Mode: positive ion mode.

Scan(spectrum="S1", prec_mz=297.1349, charge_state="1+", MZ=np.array([219.065,237.075,177.055,191.070,205.049,219.100,279.124,233.117,297.135,177.091,261.112,191.107,163.075,149.060]), i=np.array([100.0,76.9,71.7,71.7,65.3,61.9,61.1,51.6,50.9,47.5,47.3,46.0,44.8,43.0]), assignment=["C12H11O4+ (loss of C3H10O2)","","C10H9O3+","C11H11O3+","","","C15H19O5+ (loss of H2O)","","precursor","","","C12H15O2+","C10H11O2+","C9H9O2+"])
Result: Likely formula C15H20O6 ([M+H]+, ion C15H21O6+). Confidence 0.78. RT 195 s.

Scan(spectrum="S2", prec_mz=351.1464, charge_state="1+", MZ=np.array([351.145,333.135,319.129,273.077,273.114,291.088,315.160,245.116,287.129,231.065,231.101,227.107,203.107,259.058]), i=np.array([100.0,64.7,59.3,47.9,45.8,42.3,39.5,38.1,38.1,37.2,37.2,36.6,35.4,35.2]), assignment=["precursor","C18H21O6+ (loss of H2O)","","C15H13O5+ (loss of C3H10O2)","C16H17O4+ (loss of C2H6O3)","C15H15O6+ (loss of C3H8O)","","","C17H19O4+ (loss of CH2O2 + H2O)","C13H11O4+","","C15H15O2+","C13H15O2+",""])
Result: Ion formula probably C18H23O7+. Confidence 0.79. RT 214 s.

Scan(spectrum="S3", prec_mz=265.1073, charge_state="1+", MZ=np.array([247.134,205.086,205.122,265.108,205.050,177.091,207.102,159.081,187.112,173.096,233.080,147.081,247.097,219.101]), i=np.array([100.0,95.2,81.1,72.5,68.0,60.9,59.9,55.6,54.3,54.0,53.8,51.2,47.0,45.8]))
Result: Reads as calcium adduct ion (CaC11H22O3Na+). Confidence 0.56. RT 215 s.

Scan(spectrum="S4", prec_mz=253.1077, charge_state="1+", MZ=np.array([253.108,235.096,193.086,207.102,175.076,193.049,221.078,147.081,151.076,179.070,161.060,165.091,133.065,119.086]), i=np.array([100.0,97.0,93.1,70.7,67.6,54.7,51.7,50.7,49.1,44.3,43.6,42.3,42.2,39.2]), assignment=["precursor","","","C12H15O3+ (loss of CH2O2)","C11H11O2+ (loss of C2H6O3)","","","C10H11O+","C9H11O2+","C10H11O3+ (loss of C3H6O2)","C10H9O2+ (loss of C3H8O3)","C10H13O2+ (loss of C3H4O3)","C9H9O+","C9H11+"])
Result: Ion formula C13H17O5+; adduct and structure open. Confidence 1.00. RT 199 s.

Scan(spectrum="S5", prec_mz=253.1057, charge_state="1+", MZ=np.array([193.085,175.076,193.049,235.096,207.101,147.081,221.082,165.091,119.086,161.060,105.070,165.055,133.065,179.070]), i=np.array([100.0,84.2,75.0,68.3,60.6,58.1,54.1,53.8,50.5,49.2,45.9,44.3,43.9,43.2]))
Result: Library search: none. Ranked ion formulas (unconfirmed): C7H18N4O4P+ 0.36. Mass differences fit H2O to 235.096, CH2O2 to 207.101, C2H4O2 to 193.085. Small ions: 119.086 C9H11+, 105.070 C8H9+. RT 202 s.

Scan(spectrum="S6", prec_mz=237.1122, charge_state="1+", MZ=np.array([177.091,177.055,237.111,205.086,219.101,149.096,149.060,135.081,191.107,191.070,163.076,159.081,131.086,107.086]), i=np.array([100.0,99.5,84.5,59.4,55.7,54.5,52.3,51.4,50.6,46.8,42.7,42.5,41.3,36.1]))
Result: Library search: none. Formula: undetermined. Mass differences fit H2O to 219.101, CH2O2 to 191.107, C2H6O to 191.070, C2H4O2 to 177.091. Small ions: 131.086 C10H11+, 107.086 C8H11+. RT 216 s.

Scan(spectrum="S7", prec_mz=325.1298, charge_state="1+", MZ=np.array([325.130,133.086,75.045,307.120,115.076,201.091,247.059,219.065,247.025,247.095,219.100,293.112,99.081,229.086]), i=np.array([100.0,80.5,76.7,66.8,64.1,62.0,59.6,58.8,58.1,57.5,55.4,54.8,54.6,49.9]), assignment=["precursor","C6H13O3+","C3H7O2+","C16H19O6+ (loss of H2O)","C6H11O2+","C13H13O2+","","","","","","","C6H11O+","C14H13O3+ (loss of C2H8O4)"])
Result: Ion formula probably C16H21O7+. Confidence 0.79. RT 196 s.

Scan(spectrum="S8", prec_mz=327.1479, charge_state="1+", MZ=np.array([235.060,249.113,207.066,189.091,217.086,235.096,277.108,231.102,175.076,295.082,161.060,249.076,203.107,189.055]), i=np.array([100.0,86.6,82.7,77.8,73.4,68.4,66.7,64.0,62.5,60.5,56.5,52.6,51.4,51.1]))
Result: Reads as calcium adduct ion (CaC13H28O5Na+). Confidence 0.71. RT 223 s.

Scan(spectrum="S9", prec_mz=381.1559, charge_state="1+", MZ=np.array([164.071,196.097,381.157,349.136,363.144,303.088,303.124,215.107,285.113,257.118,243.102,317.109,271.099,243.065]), i=np.array([100.0,61.5,54.7,42.0,40.2,37.4,34.9,33.3,32.8,30.6,30.3,28.9,28.5,28.2]), assignment=["","","precursor","","C19H23O7+ (loss of H2O)","C16H15O6+ (loss of C3H10O2)","C17H19O5+ (loss of C2H6O3)","C14H15O2+","C17H17O4+ (loss of C2H8O4)","C16H17O3+","C15H15O3+","","C16H15O4+",""])
Result: Likely formula C19H24O8 ([M+H]+, ion C19H25O8+). Confidence 0.89. RT 219 s.

Scan(spectrum="S10", prec_mz=302.1605, charge_state="1+", MZ=np.array([252.123,144.102,113.060,109.029,192.102,270.134,141.055,84.081,267.159,249.149,267.123,209.117,302.160,165.091]), i=np.array([100.0,62.3,54.4,42.9,31.8,26.4,25.2,24.6,21.7,17.4,16.7,16.2,12.5,12.4]), assignment=["C13H18NO4+ (loss of CH6O2)","","C6H9O2+","C6H5O2+","C11H14NO2+","C13H20NO5+ (loss of CH4O)","C7H9O3+","","","","C14H19O5+ (loss of H2O + NH3)","C12H17O3+ (loss of C2H7NO3)","precursor","C10H13O2+"])
Result: Ion formula probably C14H24NO6+. A better scan would help confirm this. Confidence 0.85. RT 221 s.

Scan(spectrum="S11", prec_mz=295.1194, charge_state="1+", MZ=np.array([217.085,295.118,189.091,235.096,277.108,235.060,175.076,203.070,277.144,249.113,245.079,161.096,249.149,217.121]), i=np.array([100.0,98.3,61.7,59.4,58.2,56.3,54.7,47.5,42.8,42.0,41.9,41.8,41.7,40.9]), assignment=["","precursor","C12H13O2+","","C15H17O5+ (loss of H2O)","C12H11O5+ (loss of C3H8O)","C11H11O2+","","","C14H17O4+ (loss of CH2O2)","","C11H13O+","",""])
Result: Likely formula C15H18O6 ([M+H]+, ion C15H19O6+). A better scan would help confirm this. Confidence 0.78. RT 214 s.
Chance of each structure for C15H18O6 [M+H]+: Merrilactone A, CC12OC3C4(C)C(=O)OCC4(C)C4(CC1O)OC(=O)CC324, p=0.18; other, p=0.82

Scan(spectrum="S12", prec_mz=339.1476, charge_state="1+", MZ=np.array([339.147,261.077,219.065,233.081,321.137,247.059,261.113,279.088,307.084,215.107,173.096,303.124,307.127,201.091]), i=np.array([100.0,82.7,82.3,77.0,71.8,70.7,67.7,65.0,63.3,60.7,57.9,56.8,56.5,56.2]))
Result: Likely metal adduct ion. Confidence 0.51. RT 204 s.

Scan(spectrum="S13", prec_mz=309.1347, charge_state="1+", MZ=np.array([309.137,231.100,231.065,291.125,249.074,203.070,189.091,175.076,203.106,189.054,85.065,217.085,245.117,277.114]), i=np.array([100.0,77.8,73.2,70.9,65.0,61.2,59.1,56.6,55.8,54.9,54.6,54.6,48.4,48.0]), assignment=["precursor","","C13H11O4+ (loss of C3H10O2)","C16H19O5+ (loss of H2O)","","","C12H13O2+","C11H11O2+","","","C5H9O+","","",""])
Result: Likely formula C16H20O6 ([M+H]+, ion C16H21O6+). A better scan would help confirm this. Confidence 0.72. RT 209 s.

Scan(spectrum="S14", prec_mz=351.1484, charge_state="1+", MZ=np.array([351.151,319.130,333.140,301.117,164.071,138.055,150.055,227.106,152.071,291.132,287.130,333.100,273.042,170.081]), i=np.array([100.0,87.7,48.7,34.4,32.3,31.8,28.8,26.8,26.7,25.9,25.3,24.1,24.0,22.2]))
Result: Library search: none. Formula: undetermined. Mass differences fit H2O to 333.140. RT 197 s.

Scan(spectrum="S15", prec_mz=325.1307, charge_state="1+", MZ=np.array([247.097,325.129,219.101,219.065,201.091,205.086,293.106,233.080,247.062,265.108,307.119,173.096,261.113,233.045]), i=np.array([100.0,96.4,81.6,74.2,72.4,71.6,68.8,67.6,66.4,65.6,65.6,62.9,61.7,61.6]), assignment=["C14H15O4+ (loss of C2H6O3)","precursor","","C12H11O4+","C13H13O2+","","","","C13H11O5+ (loss of C3H10O2)","C14H17O5+ (loss of C2H4O2)","C16H19O6+ (loss of H2O)","C12H13O+","C15H17O4+ (loss of CH2O2 + H2O)",""])
Result: Likely formula C16H20O7 ([M+H]+, ion C16H21O7+). Confidence 0.83. RT 209 s.

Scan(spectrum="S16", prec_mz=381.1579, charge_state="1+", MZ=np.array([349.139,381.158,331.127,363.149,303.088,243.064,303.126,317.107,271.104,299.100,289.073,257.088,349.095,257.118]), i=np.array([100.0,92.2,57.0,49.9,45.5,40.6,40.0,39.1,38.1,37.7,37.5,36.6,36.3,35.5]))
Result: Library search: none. Formula: undetermined. Mass differences fit H2O to 363.149. RT 208 s.

Scan(spectrum="S17", prec_mz=295.1202, charge_state="1+", MZ=np.array([263.104,295.120,117.055,189.091,217.085,175.075,277.110,235.060,217.050,249.111,161.096,231.101,235.095,189.055]), i=np.array([100.0,76.6,72.4,70.7,68.7,66.3,58.4,55.0,53.0,51.9,49.6,46.0,45.9,44.6]), assignment=["","precursor","C5H9O3+","C12H13O2+","","C11H11O2+","C15H17O5+ (loss of H2O)","","C12H9O4+ (loss of C3H10O2)","","C11H13O+","","","C11H9O3+"])
Result: Ion formula probably C15H19O6+. Confidence 0.79. RT 200 s.

Scan(spectrum="S18", prec_mz=239.0910, charge_state="1+", MZ=np.array([179.070,207.065,239.091,151.076,161.060,193.086,179.106,221.116,137.060,161.096,133.065,105.070,133.101,221.080]), i=np.array([100.0,46.3,40.9,33.1,30.4,28.1,27.8,27.4,25.7,25.5,25.0,23.4,22.4,20.6]), assignment=["C10H11O3+ (loss of C2H4O2)","","precursor","C9H11O2+ (loss of C3H4O3)","C10H9O2+ (loss of C2H6O3)","C11H13O3+ (loss of CH2O2)","","","C8H9O2+","C11H13O+ (loss of CH2O4)","C9H9O+","C8H9+","C10H13+",""])
Result: Likely formula C12H14O5 ([M+H]+, ion C12H15O5+). Confidence 0.71. RT 203 s.

Scan(spectrum="S19", prec_mz=309.1343, charge_state="1+", MZ=np.array([231.101,309.136,203.107,291.125,249.077,203.070,189.091,231.065,217.050,249.114,245.116,189.055,175.076,263.130]), i=np.array([100.0,90.5,78.5,75.7,74.4,66.6,65.4,65.2,63.9,63.8,60.5,59.2,53.9,53.8]), assignment=["","precursor","C13H15O2+","C16H19O5+ (loss of H2O)","C13H13O5+ (loss of C3H8O)","C12H11O3+","C12H13O2+","C13H11O4+ (loss of C3H10O2)","","C14H17O4+ (loss of C2H4O2)","","C11H9O3+","C11H11O2+","C15H19O4+ (loss of CH2O2)"])
Result: Likely formula C16H20O6 ([M+H]+, ion C16H21O6+). Confidence 0.86. RT 215 s.

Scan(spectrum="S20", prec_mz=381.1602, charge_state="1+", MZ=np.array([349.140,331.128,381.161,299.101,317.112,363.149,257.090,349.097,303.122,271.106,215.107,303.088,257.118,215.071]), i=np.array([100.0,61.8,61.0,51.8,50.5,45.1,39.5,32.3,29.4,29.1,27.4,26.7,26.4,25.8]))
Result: Ion formula probably C22H22FN2O3+. RT 206 s.

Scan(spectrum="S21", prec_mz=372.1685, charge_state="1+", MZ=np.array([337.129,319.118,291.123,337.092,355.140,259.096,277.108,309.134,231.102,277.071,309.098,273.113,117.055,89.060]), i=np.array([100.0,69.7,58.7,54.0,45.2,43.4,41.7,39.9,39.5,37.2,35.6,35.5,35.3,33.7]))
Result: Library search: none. Formula: undetermined. Small ions: 117.055 C5H9O3+, 89.060 C4H9O2+. RT 193 s.

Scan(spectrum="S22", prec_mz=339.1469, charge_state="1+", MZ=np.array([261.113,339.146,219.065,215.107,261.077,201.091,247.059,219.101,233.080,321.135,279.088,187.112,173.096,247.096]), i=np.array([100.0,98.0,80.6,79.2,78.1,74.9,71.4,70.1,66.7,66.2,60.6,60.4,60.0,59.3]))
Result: Likely metal adduct ion. Confidence 0.51. RT 218 s.

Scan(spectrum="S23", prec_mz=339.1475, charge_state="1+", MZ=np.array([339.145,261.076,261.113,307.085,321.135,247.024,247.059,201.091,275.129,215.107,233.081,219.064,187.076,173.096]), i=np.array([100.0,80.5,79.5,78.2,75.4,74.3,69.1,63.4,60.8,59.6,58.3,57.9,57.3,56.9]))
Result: Likely metal adduct ion. Confidence 0.51. RT 211 s.

Scan(spectrum="S24", prec_mz=295.1183, charge_state="1+", MZ=np.array([235.061,277.144,295.118,217.122,217.086,189.091,259.134,175.076,189.019,235.097,277.108,231.138,203.070,203.107]), i=np.array([100.0,87.6,85.6,81.8,72.6,72.1,68.9,62.7,61.9,60.4,56.4,55.6,52.2,50.9]), assignment=["C12H11O5+ (loss of C3H8O)","","precursor","","C13H13O3+ (loss of C2H6O3)","C12H13O2+","","C11H11O2+","","C13H15O4+ (loss of C2H4O2)","C15H17O5+ (loss of H2O)","","C12H11O3+ (loss of C3H8O3)","C13H15O2+ (loss of C2H4O4)"])
Result: Likely formula C15H18O6 ([M+H]+, ion C15H19O6+). A better scan would help confirm this. Confidence 0.74. RT 220 s.
Chance of each structure for C15H18O6 [M+H]+: Merrilactone A, CC12OC3C4(C)C(=O)OCC4(C)C4(CC1O)OC(=O)CC324, p=0.16; other, p=0.84

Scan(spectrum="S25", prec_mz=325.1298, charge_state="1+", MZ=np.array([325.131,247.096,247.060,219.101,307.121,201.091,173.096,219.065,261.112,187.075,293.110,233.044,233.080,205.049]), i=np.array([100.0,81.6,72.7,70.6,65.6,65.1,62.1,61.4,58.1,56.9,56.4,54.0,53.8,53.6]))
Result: Ion formula probably C16H21O7+. A better scan would help confirm this. RT 203 s.

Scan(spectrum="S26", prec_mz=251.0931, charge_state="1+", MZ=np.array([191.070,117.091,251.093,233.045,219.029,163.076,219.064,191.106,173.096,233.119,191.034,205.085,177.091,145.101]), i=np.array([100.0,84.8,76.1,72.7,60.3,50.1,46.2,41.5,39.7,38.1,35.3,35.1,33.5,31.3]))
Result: Ion formula probably C13H15O5+. RT 201 s.

Scan(spectrum="S27", prec_mz=241.1069, charge_state="1+", MZ=np.array([181.050,181.086,163.075,209.080,223.097,135.081,195.102,167.070,177.091,241.104,209.045,121.065,149.024,149.096]), i=np.array([100.0,54.4,49.0,40.6,36.9,36.7,28.7,28.6,27.6,26.4,25.7,25.2,24.8,22.4]), assignment=["C9H9O4+ (loss of C3H8O)","","C10H11O2+ (loss of C2H6O3)","","C12H15O4+ (loss of H2O)","C9H11O+","C11H15O3+ (loss of CH2O2)","C9H11O3+ (loss of C3H6O2)","C11H13O2+ (loss of CH2O2 + H2O)","","","C8H9O+","","C10H13O+ (loss of C2H4O4)"])
Result: Likely formula C12H16O5 ([M+H]+, ion C12H17O5+). Confidence 0.84. RT 195 s.

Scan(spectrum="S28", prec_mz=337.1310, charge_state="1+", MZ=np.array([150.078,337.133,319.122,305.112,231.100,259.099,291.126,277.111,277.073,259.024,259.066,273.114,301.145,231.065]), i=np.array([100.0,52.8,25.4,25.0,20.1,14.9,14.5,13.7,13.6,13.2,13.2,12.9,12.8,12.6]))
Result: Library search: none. Formula: undetermined. Mass differences fit H2O to 319.122, CH2O2 to 291.126, C2H4O2 to 277.111. RT 197 s.

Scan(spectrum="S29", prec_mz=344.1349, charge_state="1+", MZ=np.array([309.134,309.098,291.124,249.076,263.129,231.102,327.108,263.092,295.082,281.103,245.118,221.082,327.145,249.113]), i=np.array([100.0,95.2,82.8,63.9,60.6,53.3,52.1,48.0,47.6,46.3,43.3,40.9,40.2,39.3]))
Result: Likely metal adduct ion. Confidence 0.56. RT 200 s.

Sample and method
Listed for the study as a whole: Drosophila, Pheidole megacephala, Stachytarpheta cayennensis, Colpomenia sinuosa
Instrument: Q Exactive
Sample metadata: extract: methanol (100%); method: C18 reverse phase, positive mode, Q Exactive; material: seawater dissolved organic matter; latitude and longitude as deposited: 21.64 N, 158.06 W
Dataset: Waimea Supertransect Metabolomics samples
